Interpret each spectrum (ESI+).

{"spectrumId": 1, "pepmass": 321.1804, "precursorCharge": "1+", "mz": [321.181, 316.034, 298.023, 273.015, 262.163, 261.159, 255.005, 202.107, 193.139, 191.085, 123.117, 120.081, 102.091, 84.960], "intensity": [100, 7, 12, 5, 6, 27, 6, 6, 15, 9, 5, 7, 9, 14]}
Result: Neutral losses: C2H4O2 to 261.159. Low-mass fragments fit 123.117 C9H15+, 120.081 C8H10N+. RT = 119 s

{"spectrumId": 2, "pepmass": 314.2076, "precursorCharge": "1+", "mz": [314.212, 213.160, 211.147, 203.139, 202.127, 201.123, 199.180, 185.165, 183.152, 152.071, 133.086, 130.086, 89.060, 86.097], "intensity": [7, 16, 7, 12, 7, 56, 18, 48, 8, 10, 8, 13, 11, 100], "label": ["", "C11H21N2O2+ (loss of C4H7NO2)", "", "C9H19N2O3+ (loss of C6H9NO)", "", "C9H17N2O3+ (loss of C6H11NO)", "C11H23N2O+ (loss of C4H5NO3)", "C10H21N2O+ (loss of C5H7NO3)", "", "C8H10NO2+ (loss of C7H18N2O2)", "", "C6H12NO2+ (loss of C9H16N2O2)", "", "C5H12N+"]}
Result: C15H28N3O4+; most likely C15H27N3O4 as [M+H]+. No structure assigned. Confidence 0.77. RT = 112 s

{"spectrumId": 3, "pepmass": 224.0554, "precursorCharge": "1+", "mz": [224.055, 207.067, 196.060, 181.037, 179.058, 177.007, 175.039, 166.050, 166.014, 158.997, 147.080, 138.055, 137.047, 123.044], "intensity": [100, 16, 65, 15, 43, 14, 16, 40, 16, 18, 35, 19, 32, 15], "label": ["C10H10NO5+ (precursor)", "", "C9H10NO4+ (loss of CO)", "C8H7NO4+•", "C9H9NO3+•", "", "", "C8H8NO3+ (loss of C2H2O2)", "C7H4NO4+ (loss of C3H6O)", "", "", "C7H8NO2+ (loss of C3H2O3)", "C7H7NO2+•", "C7H7O2+ (loss of C3H3NO3)"]}
Result: Tentative composition C10H10NO5+. Confidence 0.63. RT = 126 s

{"spectrumId": 4, "pepmass": 194.0449, "precursorCharge": "1+", "mz": [194.045, 178.050, 167.053, 166.050, 162.063, 161.060, 151.026, 150.055, 149.047, 133.065, 122.060, 110.060, 105.070, 95.049], "intensity": [100, 38, 9, 80, 11, 43, 9, 27, 19, 31, 9, 63, 24, 25], "label": ["C9H8NO4+ (precursor)", "", "", "C8H8NO3+ (loss of CO)", "", "", "C7H5NO3+•", "C8H8NO2+ (loss of CO2)", "C8H7NO2+•", "", "C7H8NO+ (loss of C2O3)", "C6H8NO+ (loss of C3O3)", "", "C6H7O+ (loss of C3HNO3)"]}
Result: Ion formula C9H8NO4+; adduct and structure open. Confidence 0.90. RT = 117 s.
Ranked candidates: DIMBOA, COc1ccc2c(c1)OC(O)C(=O)N2O as [M+H-H2O]+: 0.30; 6-methoxy-2-oxo-1,3-benzoxazole-3-carbaldehyde, COc1ccc2c(c1)oc(=O)n2C=O as [M+H]+: 0.05; none of these: 0.65

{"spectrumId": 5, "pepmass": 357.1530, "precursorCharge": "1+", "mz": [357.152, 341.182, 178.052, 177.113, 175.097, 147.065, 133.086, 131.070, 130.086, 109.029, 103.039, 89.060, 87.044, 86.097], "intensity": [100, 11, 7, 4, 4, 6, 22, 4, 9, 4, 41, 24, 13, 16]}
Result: Low-mass fragments fit 109.029 C6H5O2+, 103.039 C4H7O3+, 89.060 C4H9O2+, 87.044 C4H7O2+, 86.097 C5H12N+. RT = 110 s

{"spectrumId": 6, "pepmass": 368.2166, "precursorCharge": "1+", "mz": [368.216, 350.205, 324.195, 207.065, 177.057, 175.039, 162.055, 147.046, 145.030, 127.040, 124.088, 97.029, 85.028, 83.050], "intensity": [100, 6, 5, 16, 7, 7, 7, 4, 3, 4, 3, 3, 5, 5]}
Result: Tentative composition C16H31N3NaO5+. This ion alone may not settle the call. RT = 111 s

{"spectrumId": 7, "pepmass": 420.0905, "precursorCharge": "1+", "mz": [420.090, 380.096, 377.105, 376.100, 334.090, 245.063, 243.070, 224.056, 196.061, 172.037, 161.129, 144.104, 134.097, 120.082], "intensity": [100, 14, 9, 48, 17, 16, 9, 43, 23, 11, 11, 12, 9, 11], "label": ["C17H19NNaO10+ (precursor)", "", "", "C16H19NNaO8+ (loss of CO2)", "C14H17NNaO7+ (loss of C3H2O3)", "C8H14NaO7+ (loss of C9H5NO3)", "C7H15O9+ (loss of C10H4NNaO)", "C10H10NO5+ (loss of C7H9NaO5)", "C9H10NO4+", "C8H7NNaO2+", "", "", "C9H12N+", ""]}
Result: C17H19NNaO10+; most likely C17H19NO10 as [M+Na]+. No structure assigned. This scan alone may not settle the call. Confidence 0.86. RT = 115 s.
Ranked candidates for C17H19NO10 [M+Na]+: O=C(O)CC(=O)OCC1OC(OC2C(O)=Nc3ccccc32)C(O)C(O)C1O (in silico): 0.11; O=C(O)CC(=O)OCC1OC(Oc2cc3cc[nH]c3cc2O)C(O)C(O)C1O: 0.03; none of these: 0.86

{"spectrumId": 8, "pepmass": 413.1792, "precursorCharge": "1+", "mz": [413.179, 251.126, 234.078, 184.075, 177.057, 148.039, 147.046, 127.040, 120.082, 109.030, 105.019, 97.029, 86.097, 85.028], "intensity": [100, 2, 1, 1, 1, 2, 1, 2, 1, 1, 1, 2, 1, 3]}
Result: Neutral losses: C6H10O5 to 251.126. Low-mass fragments fit 105.019 C3H5O4+, 97.029 C5H5O2+, 86.097 C5H12N+, 85.028 C4H5O2+. RT = 123 s

{"spectrumId": 9, "pepmass": 606.1604, "precursorCharge": "1+", "mz": [445.119, 444.107, 426.095, 380.092, 363.064, 315.064, 297.054, 251.048, 227.021, 226.017, 210.022, 198.025, 170.027, 85.029], "intensity": [12, 69, 16, 27, 14, 38, 50, 12, 13, 100, 58, 11, 12, 10], "label": ["C19H25O10S+ (loss of C4H7N3O4)", "C17H22N3O9S+ (loss of C6H10O5)", "C17H20N3O8S+ (loss of C6H12O6)", "C16H18N3O6S+", "C16H15N2O6S+", "", "", "", "", "C9H8NO4S+", "C9H8NO3S+", "C4H8NO8+", "C7H8NO2S+", "C4H5O2+"]}
Result: Tentative composition C23H32N3O14S+. Confidence 0.72. RT = 107 s

{"spectrumId": 10, "pepmass": 346.1513, "precursorCharge": "1+", "mz": [215.143, 213.160, 187.108, 185.165, 167.073, 145.050, 134.081, 127.039, 121.065, 116.071, 109.028, 97.028, 86.097, 85.029], "intensity": [8, 17, 26, 47, 11, 50, 34, 31, 92, 9, 9, 24, 86, 100], "label": ["", "", "", "", "C12H9N+•", "C6H9O4+", "", "C6H7O3+", "C8H9O+", "", "C6H5O2+", "C5H5O2+", "", "C4H5O2+"]}
Result: Tentative composition C15H24NO8+. This scan alone may not settle the call. Confidence 0.62. RT = 111 s

{"spectrumId": 11, "pepmass": 496.1827, "precursorCharge": "1+", "mz": [268.081, 212.100, 211.097, 194.089, 193.086, 182.089, 181.086, 168.074, 167.070, 162.065, 161.060, 149.060, 146.060, 133.065], "intensity": [8, 13, 100, 8, 78, 9, 76, 8, 66, 8, 69, 21, 10, 12], "label": ["C12H14NO6+", "", "C11H15O4+", "", "C11H13O3+", "", "C10H13O3+", "", "C9H11O3+", "", "C10H9O2+", "C9H9O2+", "C9H8NO+", "C9H9O+"]}
Result: Tentative composition C23H30NO11+. Confidence 0.81. RT = 109 s

{"spectrumId": 12, "pepmass": 279.1703, "precursorCharge": "1+", "mz": [279.170, 221.081, 178.058, 177.055, 146.032, 145.028, 103.123, 86.097], "intensity": [17, 5, 13, 100, 2, 18, 2, 3], "label": ["C15H23N2O3+ (precursor)", "", "", "C10H9O3+ (loss of C5H14N2)", "", "C9H5O2+ (loss of C6H18N2O)", "", ""]}
Result: Tentatively Feruloylcadaverine, COc1cc(C=CC(=O)NCCCCCN)ccc1O (C15H22N2O3, [M+H]+). Likely class: Cinnamic acids and derivatives. Confidence 0.68. RT = 113 s.
Ranked candidates for C15H22N2O3 [M+H]+: Feruloylcadaverine, COc1cc(C=CC(=O)NCCCCCN)ccc1O: 0.68; none of these: 0.32

{"spectrumId": 13, "pepmass": 432.2809, "precursorCharge": "1+", "mz": [416.257, 415.254, 271.151, 221.139, 177.112, 168.029, 147.044, 134.089, 133.086, 127.039, 90.063, 89.060, 87.044, 85.029], "intensity": [5, 17, 5, 4, 21, 6, 2, 6, 72, 3, 5, 100, 6, 2], "label": ["", "C18H39O10+ (loss of NH3)", "", "", "C8H17O4+ (piece *CCOCCOCCOCCO)", "C7H6NO4+", "", "", "C6H13O3+ (piece *CCOCCOCCO)", "", "", "C4H9O2+ (piece *CCOCCO)", "C4H7O2+", ""]}
Result: Likely Nonaethylene glycol, OCCOCCOCCOCCOCCOCCOCCOCCOCCO (C18H38O10, [M+NH4]+). Likely class: Organooxygen compounds. Confidence 0.87. RT = 125 s.
Ranked candidates for C18H38O10 [M+NH4]+: Nonaethylene glycol, OCCOCCOCCOCCOCCOCCOCCOCCOCCO: 0.87; none of these: 0.13

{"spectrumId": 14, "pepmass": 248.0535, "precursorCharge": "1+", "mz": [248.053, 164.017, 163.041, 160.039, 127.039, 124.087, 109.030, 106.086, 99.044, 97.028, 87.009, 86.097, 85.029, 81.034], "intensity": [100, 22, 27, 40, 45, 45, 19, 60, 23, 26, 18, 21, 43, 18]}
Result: Tentative composition C10H11NNaO5+. This ion alone may not settle the call. RT = 114 s

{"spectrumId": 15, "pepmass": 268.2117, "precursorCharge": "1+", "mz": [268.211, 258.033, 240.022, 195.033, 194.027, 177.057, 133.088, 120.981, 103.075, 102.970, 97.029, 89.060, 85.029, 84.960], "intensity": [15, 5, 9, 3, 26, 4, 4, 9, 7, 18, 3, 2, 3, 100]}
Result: Tentative composition C12H30NO5+. This scan alone may not settle the call. Some main peaks are unassigned, so the spectrum may be mixed. RT = 118 s

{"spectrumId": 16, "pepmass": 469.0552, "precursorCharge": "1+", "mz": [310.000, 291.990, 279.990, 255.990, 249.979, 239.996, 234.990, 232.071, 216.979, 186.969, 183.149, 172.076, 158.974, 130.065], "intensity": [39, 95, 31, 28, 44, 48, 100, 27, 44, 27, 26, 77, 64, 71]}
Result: Reads as metal adduct ion. Confidence 0.52. RT = 120 s

{"spectrumId": 17, "pepmass": 421.1454, "precursorCharge": "1+", "mz": [242.066, 225.059, 224.055, 197.064, 196.060, 181.037, 179.058, 168.065, 164.034, 153.054, 137.047, 85.028], "intensity": [16, 14, 100, 8, 68, 15, 2, 2, 2, 7, 7, 3], "label": ["C10H12NO6+ (loss of C6H13NO5)", "", "C10H10NO5+ (loss of C6H15NO6)", "", "C9H10NO4+", "C8H7NO4+•", "", "", "", "C8H9O3+", "", ""]}
Result: Likely COc1ccc2c(c1OC)OC(OC1OC(CO)C(O)C(O)C1O)C(=O)N2O or a close isomer (C16H21NO11, [M+NH4]+). Likely class: Organooxygen compounds. Confidence 0.72. RT = 120 s.
Ranked candidates for C16H21NO11 [M+NH4]+: COc1ccc2c(c1OC)OC(OC1OC(CO)C(O)C(O)C1O)C(=O)N2O: 0.72; none of these: 0.28

{"spectrumId": 18, "pepmass": 192.1020, "precursorCharge": "1+", "mz": [192.102, 166.050, 161.060, 151.026, 150.091, 149.047, 138.055, 135.044, 133.101, 133.065, 122.060, 110.060, 105.070, 95.049], "intensity": [100, 7, 4, 1, 3, 2, 1, 2, 3, 3, 1, 5, 2, 2], "label": ["C11H14NO2+ (precursor)", "", "C10H9O2+ (loss of CH5N)", "", "C9H12NO+ (loss of C2H2O)", "C8H7NO2+•", "C7H8NO2+ (loss of C4H6)", "C8H7O2+ (loss of C3H7N)", "C10H13+ (loss of CHNO2)", "C9H9O+ (loss of C2H5NO)", "C7H8NO+ (loss of C4H6O)", "C6H8NO+ (loss of C5H6O)", "C8H9+ (loss of C3H5NO2)", "C6H7O+ (loss of C5H7NO)"]}
Result: Ion formula C11H14NO2+; adduct and structure open. Confidence 0.95. RT = 109 s

{"spectrumId": 19, "pepmass": 553.1879, "precursorCharge": "1+", "mz": [447.347, 213.059, 212.055, 195.048, 194.045, 167.053, 166.050, 145.050, 138.055, 127.039, 123.044, 110.060, 97.028, 85.029], "intensity": [2, 5, 42, 12, 100, 7, 81, 5, 4, 4, 3, 4, 3, 8], "label": ["", "", "C9H10NO5+", "", "C9H8NO4+", "", "C8H8NO3+", "C6H9O4+", "", "", "", "", "", "C4H5O2+"]}
Result: [M+NH4]+ of C21H29NO15; a weak lead is DIBOA dihexose, COc1ccc2c(c1)OC(OC1OC(CO)C(O)C(OC3OC(CO)C(O)C(O)C3O)C1O)C(=O)N2O or something close to it. Likely class: Benzoxazines. Confidence 0.53. RT = 109 s.
Ranked candidates for C21H29NO15 [M+NH4]+: DIBOA dihexose, COc1ccc2c(c1)OC(OC1OC(CO)C(O)C(OC3OC(CO)C(O)C(O)C3O)C1O)C(=O)N2O: 0.26; COc1ccc2c(c1)OC(OC1OC(CO)C(O)C(O)C1O)C(=O)N2OC1OC(CO)C(O)C(O)C1O: 0.13; COc1ccc2c(c1)OC(OC1OC(COC3OC(CO)C(O)C(O)C3O)C(O)C(O)C1O)C(=O)N2O (in silico): 0.05; COc1ccc2c(c1)OC(OC1OC(CO)C(OC3OC(CO)C(O)C(O)C3O)C(O)C1O)C(=O)N2O (in silico): 0.03; DIMBOA + O-Hex-Hex, COc1ccc2c(c1)OC(OC1OC(CO)C(O)C(O)C1OC1OC(CO)C(O)C(O)C1O)C(=O)N2O (in silico): 0.03; none of these: 0.50

{"spectrumId": 20, "pepmass": 762.3440, "precursorCharge": "1+", "mz": [762.346, 708.314, 600.292, 438.239, 292.201, 205.105, 204.102, 203.118, 198.115, 180.102, 150.092, 148.047, 147.044, 119.049], "intensity": [17, 7, 9, 6, 6, 6, 37, 5, 5, 6, 5, 10, 100, 7], "label": ["C37H52N3O14+ (precursor)", "C37H46N3O11+ (loss of 3 H2O)", "C31H42N3O9+ (loss of C6H10O5)", "C25H32N3O4+", "C16H26N3O2+", "", "C12H14NO2+", "C12H15N2O+", "", "C10H14NO2+", "C9H12NO+", "", "C9H7O2+", "C8H7O+"]}
Result: C37H52N3O14+; most likely C37H51N3O14 as [M+H]+. No structure assigned. Confidence 0.82. RT = 123 s.
Ranked candidates for C37H51N3O14 [M+H]+: O=C(C=Cc1ccc(OC2OC(CO)C(O)C(O)C2O)cc1)NCCCCNCCCNC(=O)C=Cc1ccc(OC2OC(CO)C(O)C(O)C2O)cc1 (in silico): 0.13; none of these: 0.87

{"spectrumId": 21, "pepmass": 404.1176, "precursorCharge": "1+", "mz": [242.066, 225.059, 224.055, 207.066, 197.064, 196.060, 193.086, 181.037, 179.058, 168.066, 153.054, 137.047, 123.044, 91.054], "intensity": [4, 14, 100, 9, 9, 76, 9, 21, 6, 4, 10, 13, 4, 7], "label": ["C10H12NO6+ (loss of C6H10O5)", "", "C10H10NO5+ (loss of C6H12O6)", "C11H11O4+ (loss of C5H11NO7)", "", "C9H10NO4+", "C11H13O3+", "C8H7NO4+•", "", "C8H10NO3+", "C8H9O3+", "C7H7NO2+•", "", "C7H7+"]}
Result: [M+H]+ of C16H21NO11; a weak lead is COc1ccc2c(c1OC)OC(OC1OC(CO)C(O)C(O)C1O)C(=O)N2O or something close to it. Likely class: Organooxygen compounds. Confidence 0.58. RT = 121 s.
Ranked candidates for C16H21NO11 [M+H]+: COc1ccc2c(c1OC)OC(OC1OC(CO)C(O)C(O)C1O)C(=O)N2O: 0.58; COc1cc2c(cc1OC)N(O)C(=O)C(OC1OC(CO)C(O)C(O)C1O)O2 (in silico): 0.03; none of these: 0.39

{"spectrumId": 22, "pepmass": 829.2119, "precursorCharge": "1+", "mz": [427.104, 426.101, 246.041, 231.048, 208.060, 203.053, 191.055, 190.050, 186.046, 185.042, 166.050, 163.059, 162.055, 109.030], "intensity": [20, 100, 3, 35, 3, 12, 13, 7, 5, 58, 5, 3, 11, 3], "label": ["", "C16H21NNaO11+", "", "C7H12NaO7+", "", "C6H12NaO6+", "C7H11O6+", "C10H8NO3+", "", "C6H10NaO5+", "C8H8NO3+", "", "C9H8NO2+", ""]}
Result: Tentative composition C32H42N2NaO22+. Confidence 0.54. RT = 121 s

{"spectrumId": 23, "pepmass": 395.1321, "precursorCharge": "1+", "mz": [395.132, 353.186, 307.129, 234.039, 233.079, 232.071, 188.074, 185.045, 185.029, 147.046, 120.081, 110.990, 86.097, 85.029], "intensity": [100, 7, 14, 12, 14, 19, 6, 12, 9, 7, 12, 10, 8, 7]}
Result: Neutral losses: C6H10O5 to 233.079. Low-mass fragments fit 120.081 C8H10N+, 86.097 C5H12N+, 85.029 C4H5O2+. RT = 108 s

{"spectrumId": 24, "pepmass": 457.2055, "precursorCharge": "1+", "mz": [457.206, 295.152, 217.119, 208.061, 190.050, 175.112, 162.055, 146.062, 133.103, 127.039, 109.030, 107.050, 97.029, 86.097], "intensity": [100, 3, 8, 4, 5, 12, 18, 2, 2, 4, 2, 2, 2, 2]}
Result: Neutral losses: C6H10O5 to 295.152. Low-mass fragments fit 86.097 C5H12N+. RT = 107 s

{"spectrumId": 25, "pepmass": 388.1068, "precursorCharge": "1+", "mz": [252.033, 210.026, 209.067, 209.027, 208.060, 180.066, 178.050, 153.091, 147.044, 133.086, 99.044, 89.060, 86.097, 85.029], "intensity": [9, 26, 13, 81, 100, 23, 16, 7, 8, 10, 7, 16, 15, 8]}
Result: Tentative formulas, best first: C16H22NO8S+, score 0.30. Low-mass fragments fit 89.060 C4H9O2+, 86.097 C5H12N+, 85.029 C4H5O2+. RT = 115 s

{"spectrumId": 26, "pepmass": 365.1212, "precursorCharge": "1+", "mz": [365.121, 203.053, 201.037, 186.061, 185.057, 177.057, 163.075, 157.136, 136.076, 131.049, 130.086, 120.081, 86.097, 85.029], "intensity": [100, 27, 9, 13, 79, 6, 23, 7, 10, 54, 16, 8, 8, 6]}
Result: Neutral losses: C6H12O6 to 185.057. Low-mass fragments fit 120.081 C8H10N+, 86.097 C5H12N+, 85.029 C4H5O2+. RT = 116 s

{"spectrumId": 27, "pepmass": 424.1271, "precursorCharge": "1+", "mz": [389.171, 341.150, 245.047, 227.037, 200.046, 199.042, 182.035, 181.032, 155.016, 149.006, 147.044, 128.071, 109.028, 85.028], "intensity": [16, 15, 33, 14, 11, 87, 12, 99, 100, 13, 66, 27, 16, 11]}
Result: Low-mass fragments fit 85.028 C4H5O2+. RT = 115 s

{"spectrumId": 28, "pepmass": 747.2094, "precursorCharge": "1+", "mz": [213.059, 212.055, 195.048, 194.045, 167.053, 166.050, 138.055, 123.044, 122.060, 110.060, 95.049], "intensity": [4, 40, 11, 100, 8, 89, 4, 3, 2, 4, 3], "label": ["", "C9H10NO5+", "", "C9H8NO4+", "", "C8H8NO3+", "C7H8NO2+", "", "", "C6H8NO+", ""]}
Result: Tentative composition C30H39N2O20+. Likely class: Organooxygen compounds. Confidence 0.88. RT = 120 s.
Ranked candidates for C15H19NO10 [2M+H]+: DIMBOA + O-Hex, COc1ccc2c(c1)OC(OC1OC(CO)C(O)C(O)C1O)C(=O)N2O: 0.30; none of these: 0.70

{"spectrumId": 29, "pepmass": 396.0901, "precursorCharge": "1+", "mz": [396.090, 379.088, 232.051, 231.048, 216.027, 215.068, 203.053, 193.086, 186.046, 185.042, 184.049, 169.047, 161.060, 161.045], "intensity": [13, 5, 4, 43, 3, 7, 19, 3, 9, 100, 2, 3, 7, 4], "label": ["C15H19NNaO10+ (precursor)", "", "", "C7H12NaO7+ (loss of C8H7NO3)", "", "C11H12NaO3+ (loss of C4H7NO7)", "C6H12NaO6+ (loss of C9H7NO4)", "", "", "C6H10NaO5+", "", "", "C10H9O2+", ""]}
Result: Likely DIMBOA + O-Hex, COc1ccc2c(c1)OC(OC1OC(CO)C(O)C(O)C1O)C(=O)N2O or a close isomer (C15H19NO10, [M+Na]+). Confidence 0.84. RT = 119 s.
Ranked candidates for C15H19NO10 [M+Na]+: DIMBOA + O-Hex, COc1ccc2c(c1)OC(OC1OC(CO)C(O)C(O)C1O)C(=O)N2O: 0.84; none of these: 0.16

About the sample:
Source: Zea mays with Bacillus subtilis
MS platform: Q-Exactive
Preparation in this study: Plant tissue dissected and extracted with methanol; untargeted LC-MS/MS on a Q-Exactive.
Treatment: Bacillus subtilis inoculation
Extract: methanol
Material: corn plant tissue
Dataset: Corn-Bacillus Interaction V
Repository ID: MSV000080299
